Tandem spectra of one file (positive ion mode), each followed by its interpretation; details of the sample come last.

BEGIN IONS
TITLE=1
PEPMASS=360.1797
105.035 21
163.075 100 C10H11O2+
343.155 19 C20H23O5+ (loss of NH3)
360.179 5 precursor
END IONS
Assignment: Tentatively Di(propylene glycol) dibenzoate, CC(COCC(C)OC(=O)c1ccccc1)OC(=O)c1ccccc1 or a related isomer (C20H22O5, [M+NH4]+). Confidence 0.58. tR 0.9 min.
Structure candidates for C20H22O5 [M+NH4]+, most likely first: Di(propylene glycol) dibenzoate, CC(COCC(C)OC(=O)c1ccccc1)OC(=O)c1ccccc1 40% | 3-(3-benzoyloxypropoxy)propyl benzoate, O=C(OCCCOCCCOC(=O)c1ccccc1)c1ccccc1 8% | 2-(2-benzoyloxypropoxy)propyl benzoate, CC(COC(=O)c1ccccc1)OCC(C)OC(=O)c1ccccc1 4% | 2-(1-benzoyloxypropan-2-yloxy)propyl benzoate, CC(COC(=O)c1ccccc1)OC(C)COC(=O)c1ccccc1 3% | none of these 45%

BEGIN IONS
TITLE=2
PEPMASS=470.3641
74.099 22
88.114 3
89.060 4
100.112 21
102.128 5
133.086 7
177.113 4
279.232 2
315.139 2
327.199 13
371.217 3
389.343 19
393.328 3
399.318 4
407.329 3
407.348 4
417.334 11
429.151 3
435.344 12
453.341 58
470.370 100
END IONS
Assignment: Low-mass fragments fit 102.128 C6H16N+, 100.112 C6H14N+, 89.060 C4H9O2+. tR 0.9 min.

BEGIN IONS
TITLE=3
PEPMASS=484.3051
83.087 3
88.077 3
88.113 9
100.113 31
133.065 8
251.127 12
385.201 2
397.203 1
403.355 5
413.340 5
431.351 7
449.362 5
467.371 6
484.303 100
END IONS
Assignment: Low-mass fragments fit 100.113 C6H14N+, 88.113 C5H14N+. Candidate ion formulas, none certain: C29H42NO5+ 0.33. tR 0.9 min.

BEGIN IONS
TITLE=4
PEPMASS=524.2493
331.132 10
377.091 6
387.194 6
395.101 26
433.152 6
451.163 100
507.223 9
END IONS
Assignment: Unassigned. tR 0.9 min.

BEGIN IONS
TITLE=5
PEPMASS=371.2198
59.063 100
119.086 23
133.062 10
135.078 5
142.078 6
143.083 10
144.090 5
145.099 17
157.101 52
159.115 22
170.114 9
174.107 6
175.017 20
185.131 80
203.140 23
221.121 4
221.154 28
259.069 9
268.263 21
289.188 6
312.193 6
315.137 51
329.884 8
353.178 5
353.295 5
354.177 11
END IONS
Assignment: Low-mass fragments fit 157.101 C12H13+, 119.086 C9H11+. tR 1.0 min.

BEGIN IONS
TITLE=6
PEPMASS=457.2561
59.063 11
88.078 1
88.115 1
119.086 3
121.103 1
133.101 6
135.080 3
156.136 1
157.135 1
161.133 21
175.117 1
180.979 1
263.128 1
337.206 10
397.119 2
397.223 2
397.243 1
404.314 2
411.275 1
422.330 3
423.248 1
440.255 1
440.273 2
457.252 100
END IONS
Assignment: Low-mass fragments fit 161.133 C12H17+, 133.101 C10H13+, 119.086 C9H11+. tR 1.0 min.

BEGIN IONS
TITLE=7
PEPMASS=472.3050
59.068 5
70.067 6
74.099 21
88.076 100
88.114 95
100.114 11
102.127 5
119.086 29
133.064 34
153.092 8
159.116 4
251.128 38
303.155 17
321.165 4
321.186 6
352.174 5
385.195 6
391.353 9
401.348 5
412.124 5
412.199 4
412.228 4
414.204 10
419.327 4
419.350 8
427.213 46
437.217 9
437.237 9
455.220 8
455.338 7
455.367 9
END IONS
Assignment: Low-mass fragments fit 119.086 C9H11+, 102.127 C6H16N+, 88.076 C4H10NO+. tR 1.0 min.

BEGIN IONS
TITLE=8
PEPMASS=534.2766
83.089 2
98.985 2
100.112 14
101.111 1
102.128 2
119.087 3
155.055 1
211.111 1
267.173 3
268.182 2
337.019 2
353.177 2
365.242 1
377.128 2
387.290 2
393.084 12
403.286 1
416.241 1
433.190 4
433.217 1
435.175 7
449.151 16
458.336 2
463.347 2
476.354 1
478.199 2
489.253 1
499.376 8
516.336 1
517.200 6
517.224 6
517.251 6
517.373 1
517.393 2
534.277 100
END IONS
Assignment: Precursor loses NH3 to 517.251. Low-mass fragments fit 102.128 C6H16N+, 100.112 C6H14N+. tR 1.0 min.

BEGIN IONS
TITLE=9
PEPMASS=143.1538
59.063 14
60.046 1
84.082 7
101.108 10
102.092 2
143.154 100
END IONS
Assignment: Likely formula C8H18N2 ([M+H]+, ion C8H19N2+). tR 1.0 min.

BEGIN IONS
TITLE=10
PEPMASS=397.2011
107.085 4 C8H11+
119.086 46 C9H11+
129.054 3 C6H9O3+
133.065 5 C9H9O+
135.079 10 C9H11O+
149.094 2
171.116 2 C13H15+
199.114 2
207.100 7
263.128 43 C15H19O4+
337.203 6
397.201 100 precursor
END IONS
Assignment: Ion formula C24H29O5+; adduct and structure open. Confidence 0.94. tR 1.0 min.
Structure candidates for C24H30O6 [M+H-H2O]+, most likely first: Dimethyldibenzylidene sorbitol, Cc1ccc(C2OC3COC(c4ccc(C)c(C)c4)OC3C(C(O)CO)O2)cc1C 21% | Cc1ccc(C)c(C2OC3COC(c4cc(C)ccc4C)OC3C(C(O)CO)O2)c1 4% | none of these 75%

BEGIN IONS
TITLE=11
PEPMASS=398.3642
83.052 5
83.088 9
85.029 10 C4H5O2+
100.113 100 C6H14N+
107.087 4
119.086 47 C9H11+
120.088 25
132.138 60 C7H18NO+
133.065 7 C9H9O+
133.101 5 C10H13+
134.069 6
135.081 12 C9H11O+
136.085 9
149.096 4 C10H13O+
161.093 5
207.104 13
208.103 6
263.131 29
264.132 50
299.166 4
338.210 5
339.255 6
345.275 11
363.287 7
381.297 5
398.359 56 precursor
END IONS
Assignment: Best ion formula, uncertain: C24H48NO3+. Confidence 0.65. tR 1.0 min.

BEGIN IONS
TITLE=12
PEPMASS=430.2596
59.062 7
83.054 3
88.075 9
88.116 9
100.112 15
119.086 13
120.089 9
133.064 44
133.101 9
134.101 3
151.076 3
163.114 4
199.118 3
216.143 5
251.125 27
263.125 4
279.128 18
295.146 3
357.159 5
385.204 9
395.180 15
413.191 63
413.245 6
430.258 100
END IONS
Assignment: Precursor loses C2H7N to 385.204. Low-mass fragments fit 133.101 C10H13+, 119.086 C9H11+, 100.112 C6H14N+, 88.075 C4H10NO+. tR 1.0 min.

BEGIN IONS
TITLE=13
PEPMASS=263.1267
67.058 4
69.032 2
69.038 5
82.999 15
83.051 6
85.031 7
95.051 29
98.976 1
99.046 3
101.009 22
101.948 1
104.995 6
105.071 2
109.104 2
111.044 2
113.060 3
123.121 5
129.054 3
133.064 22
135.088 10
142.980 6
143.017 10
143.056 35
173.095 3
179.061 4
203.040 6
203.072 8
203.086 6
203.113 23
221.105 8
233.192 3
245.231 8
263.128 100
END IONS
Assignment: Best ion formula, uncertain: C15H19O4+. A better scan would help confirm this. tR 1.0 min.

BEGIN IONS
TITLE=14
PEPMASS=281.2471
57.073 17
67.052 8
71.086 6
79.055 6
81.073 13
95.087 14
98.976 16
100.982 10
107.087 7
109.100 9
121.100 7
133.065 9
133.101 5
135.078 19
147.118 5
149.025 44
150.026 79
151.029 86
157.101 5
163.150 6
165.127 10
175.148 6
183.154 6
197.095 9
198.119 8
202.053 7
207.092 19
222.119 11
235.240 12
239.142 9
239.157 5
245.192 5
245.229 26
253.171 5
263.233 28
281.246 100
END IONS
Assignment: Best ion formula, uncertain: C18H33O2+. A better scan would help confirm this. Much of the strong signal is not assigned to this ion. tR 1.0 min.

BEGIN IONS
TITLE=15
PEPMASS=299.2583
57.074 5
67.055 6
81.070 9 C6H9+
96.950 5
97.101 5 C7H13+
123.118 7
130.939 30
133.101 4 C10H13+
155.139 4
180.981 5
187.000 32
219.201 5
243.059 20
253.255 5
263.237 24 C18H31O+ (loss of 2 H2O)
281.249 100 C18H33O2+ (loss of H2O)
299.254 33
END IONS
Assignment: Best ion formula, uncertain: C18H35O3+. A better scan would help confirm this. Confidence 0.87. tR 1.1 min.

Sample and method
Source: Homo sapiens
This injection: method: reversed-phase LC-MS, positive mode, QTOF; clinical group: healthy control; treatment: rest; material: plasma
Title: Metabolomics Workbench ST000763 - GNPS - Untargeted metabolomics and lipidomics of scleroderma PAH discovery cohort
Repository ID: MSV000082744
